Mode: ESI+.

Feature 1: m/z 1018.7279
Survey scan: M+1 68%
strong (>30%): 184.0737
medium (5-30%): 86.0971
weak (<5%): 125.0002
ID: A weak lead: PC 54:12, C62H100NO8P, [M+H]+. (p = 0.56). Retention time: 11.9 min.
Annotated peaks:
86.0971 C5H12N+
184.0737 C5H15NO4P+

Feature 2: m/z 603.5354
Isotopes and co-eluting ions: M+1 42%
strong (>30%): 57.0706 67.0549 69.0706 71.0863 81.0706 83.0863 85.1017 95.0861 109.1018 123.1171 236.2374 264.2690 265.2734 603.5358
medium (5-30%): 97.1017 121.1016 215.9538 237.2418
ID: Ion C39H71O4+, likely [M+H-H2O]+ of C39H72O5; structure open. Likely class: Glycerolipids. (p = 0.89). Retention time: 12.1 min.
Annotated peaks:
57.0706 C4H9+
67.0549 C5H7+
69.0706 C5H9+
71.0863 C5H11+
81.0706 C6H9+
83.0863 C6H11+
85.1017 C6H13+
95.0861 C7H11+
97.1017 C7H13+
109.1018 C8H13+
121.1016 C9H13+
123.1171 C9H15+
603.5358 C39H71O4+ (precursor)

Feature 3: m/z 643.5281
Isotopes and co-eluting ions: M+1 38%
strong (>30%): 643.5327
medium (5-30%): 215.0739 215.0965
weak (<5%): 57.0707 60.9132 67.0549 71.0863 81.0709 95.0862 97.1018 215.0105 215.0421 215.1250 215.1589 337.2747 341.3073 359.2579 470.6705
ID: Best ion formula, uncertain: C39H72NaO5+. A better scan would help confirm this. Retention time: 12.1 min.

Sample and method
Organism: Danio rerio
Acquired on: Thermo Q Exactive HF-X Orbitrap
Genotype: wild type
Time: 4 weeks
Method: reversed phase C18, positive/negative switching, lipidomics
Material: muscle
Sample: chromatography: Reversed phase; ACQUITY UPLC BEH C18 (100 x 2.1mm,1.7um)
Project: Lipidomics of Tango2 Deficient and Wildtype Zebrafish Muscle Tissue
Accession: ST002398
